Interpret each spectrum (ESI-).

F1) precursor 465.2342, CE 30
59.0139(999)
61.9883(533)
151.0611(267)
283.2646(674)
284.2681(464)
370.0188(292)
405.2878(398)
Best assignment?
Ion formula probably C21H37O11-. Another ion of the same compound would help confirm this. The spectrum may be mixed. Observed at 6.3 min.
Assigned peaks: 59.0139 C2H3O2- | 151.0611 C5H11O5-

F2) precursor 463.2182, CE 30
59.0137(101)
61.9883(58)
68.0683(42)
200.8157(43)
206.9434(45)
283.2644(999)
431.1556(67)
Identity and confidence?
Ion formula probably C21H35O11-. Another ion of the same compound would help confirm this. The spectrum may be mixed. Observed at 6.3 min.
Assigned peaks: 59.0137 C2H3O2-

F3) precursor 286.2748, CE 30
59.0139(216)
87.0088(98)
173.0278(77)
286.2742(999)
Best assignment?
Ion formula probably C17H36NO2-. Observed at 6.3 min.
Assigned peaks: 59.0139 C2H3O2- | 286.2742 precursor

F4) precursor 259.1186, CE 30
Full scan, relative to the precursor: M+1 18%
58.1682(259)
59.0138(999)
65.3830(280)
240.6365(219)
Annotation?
Composition C12H19O6-; not identified further. A better scan would help confirm this. Observed at 6.3 min.
Assigned peaks: 59.0138 C2H3O2-

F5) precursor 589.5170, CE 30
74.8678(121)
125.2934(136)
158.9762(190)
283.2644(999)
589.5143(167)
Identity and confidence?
Ion formula probably C36H70NaO4-. Another ion of the same compound would help confirm this. The spectrum may be mixed. Observed at 6.3 min.
Assigned peaks: 283.2644 C18H35O2- | 589.5143 precursor

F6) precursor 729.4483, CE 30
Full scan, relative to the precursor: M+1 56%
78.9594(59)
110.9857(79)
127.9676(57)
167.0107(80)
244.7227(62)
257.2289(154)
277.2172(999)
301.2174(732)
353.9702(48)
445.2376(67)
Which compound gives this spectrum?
Ion C42H66O8P-, likely [M-H]- of C42H67O8P; structure open. Observed at 6.4 min.
Assigned peaks: 78.9594 O3P- | 110.9857 CH4O4P- | 167.0107 C4H8O5P- | 277.2172 C18H29O2- | 301.2174 C20H29O2-
Possible structures for C42H67O8P [M-H]- (probability): CCC=CCC=CCC=CCC=CCC=CCCCC(=O)OC(COC(=O)CCCCCCCC=CCC=CCC=CCC)COP(=O)(O)OC: 30% | CCC=CCC=CCC=CCC=CCC=CCCCC(=O)OCC(COP(=O)(O)OC)OC(=O)CCCCCCCC=CCC=CCC=CCC (in silico): 6% | something else: 64%

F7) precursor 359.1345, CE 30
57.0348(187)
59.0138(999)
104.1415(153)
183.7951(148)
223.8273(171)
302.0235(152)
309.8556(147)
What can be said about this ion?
Ion formula probably C16H23O9-. The spectrum may be mixed. Observed at 6.4 min.
Assigned peaks: 57.0348 C3H5O- | 59.0138 C2H3O2-

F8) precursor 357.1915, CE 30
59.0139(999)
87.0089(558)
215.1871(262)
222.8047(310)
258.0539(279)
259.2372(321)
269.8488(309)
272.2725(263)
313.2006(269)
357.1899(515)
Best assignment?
Ion formula probably C18H29O7-. The spectrum may be mixed. Observed at 6.4 min.

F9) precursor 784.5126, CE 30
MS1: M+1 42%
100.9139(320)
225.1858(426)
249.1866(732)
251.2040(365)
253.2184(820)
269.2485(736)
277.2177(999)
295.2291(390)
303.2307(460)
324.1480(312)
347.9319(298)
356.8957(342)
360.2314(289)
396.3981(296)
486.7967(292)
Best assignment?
Likely the lipid PE 36:4 (C41H74NO8P, [M+HCOO]-). Observed at 6.5 min.
Assigned peaks: 225.1858 C14H25O2- | 249.1866 C16H25O2- | 269.2485 C17H33O2- | 277.2177 C18H29O2- | 360.2314 C18H35NO4P-

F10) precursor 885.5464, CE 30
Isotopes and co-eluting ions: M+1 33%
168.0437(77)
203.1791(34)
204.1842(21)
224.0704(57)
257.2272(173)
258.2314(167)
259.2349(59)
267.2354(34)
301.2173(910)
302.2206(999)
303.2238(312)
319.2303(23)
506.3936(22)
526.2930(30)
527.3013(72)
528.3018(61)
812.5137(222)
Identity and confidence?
Composition C50H79NO10P-; not identified further. What was isolated is the M+1 isotope of that ion. Observed at 6.5 min.

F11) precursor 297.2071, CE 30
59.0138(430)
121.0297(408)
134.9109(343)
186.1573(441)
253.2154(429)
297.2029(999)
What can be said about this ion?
Composition C17H29O4-; not identified further. Another ion of the same compound would help confirm this. The spectrum may be mixed. Observed at 6.6 min.

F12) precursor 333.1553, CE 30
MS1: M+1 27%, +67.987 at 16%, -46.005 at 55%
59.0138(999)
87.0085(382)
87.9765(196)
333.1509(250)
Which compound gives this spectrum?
Composition C15H25O8-; not identified further. A better scan would help confirm this. Observed at 6.7 min.
Assigned peaks: 59.0138 C2H3O2- | 87.0085 C3H3O3-

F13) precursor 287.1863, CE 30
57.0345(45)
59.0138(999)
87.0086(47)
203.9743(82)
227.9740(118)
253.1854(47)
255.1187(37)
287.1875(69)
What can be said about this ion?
Ion formula probably C15H27O5-. Another ion of the same compound would help confirm this. The spectrum may be mixed. Observed at 6.7 min.
Assigned peaks: 57.0345 C3H5O- | 59.0138 C2H3O2- | 87.0086 C3H3O3- | 287.1875 precursor

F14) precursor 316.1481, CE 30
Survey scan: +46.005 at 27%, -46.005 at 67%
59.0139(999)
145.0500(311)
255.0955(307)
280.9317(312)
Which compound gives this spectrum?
Ion formula probably C15H23O7-. What was isolated is the M+1 isotope of that ion. Observed at 6.7 min.

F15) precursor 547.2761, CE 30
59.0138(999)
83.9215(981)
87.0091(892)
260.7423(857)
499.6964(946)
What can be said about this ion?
Ion formula probably C26H43O12-. Another ion of the same compound would help confirm this. Much of the strong signal is not assigned to this ion. The spectrum may be mixed. Observed at 6.8 min.

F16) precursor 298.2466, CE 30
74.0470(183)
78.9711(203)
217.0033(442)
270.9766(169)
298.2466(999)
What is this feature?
Ion formula probably C18H33O3-. What was isolated is the M+1 isotope of that ion. The spectrum may be mixed. Observed at 6.8 min.

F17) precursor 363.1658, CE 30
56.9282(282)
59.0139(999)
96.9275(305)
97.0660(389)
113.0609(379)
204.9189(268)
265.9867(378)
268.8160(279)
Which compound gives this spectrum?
Ion formula probably C16H27O9-. A better scan would help confirm this. The spectrum may be mixed. Observed at 6.8 min.
Assigned peaks: 59.0139 C2H3O2- | 97.0660 C6H9O- | 113.0609 C6H9O2-

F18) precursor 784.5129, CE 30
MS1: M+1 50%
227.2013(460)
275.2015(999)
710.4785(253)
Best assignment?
Ion C42H75NO10P-, likely [M+CH3COO]- of C40H72NO8P; structure open. Class: Glycerophospholipids. Observed at 6.9 min.
Assigned peaks: 227.2013 C14H27O2- | 275.2015 C18H27O2- | 710.4785 C39H69NO8P- (C3H6O2 lost)

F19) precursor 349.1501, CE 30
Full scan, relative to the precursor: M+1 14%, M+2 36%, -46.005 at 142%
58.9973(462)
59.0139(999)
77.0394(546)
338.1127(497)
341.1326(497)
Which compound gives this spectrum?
Ion formula probably C15H25O9-. Observed at 6.9 min.
Assigned peaks: 59.0139 C2H3O2- | 77.0394 C6H5-

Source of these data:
Organism or sample type: Caenorhabditis elegans
MS platform: Thermo Orbitrap ID-X Tribrid
Preparation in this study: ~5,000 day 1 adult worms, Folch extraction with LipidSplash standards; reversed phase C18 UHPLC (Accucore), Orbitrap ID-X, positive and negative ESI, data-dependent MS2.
Medium: NGM plates with OP50, 51 mM NaCl
Method: negative mode lipidomics, C18
Material: whole worms (day 1 adults)
Genotype: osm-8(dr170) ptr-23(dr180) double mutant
Time: day 1 adult
Study: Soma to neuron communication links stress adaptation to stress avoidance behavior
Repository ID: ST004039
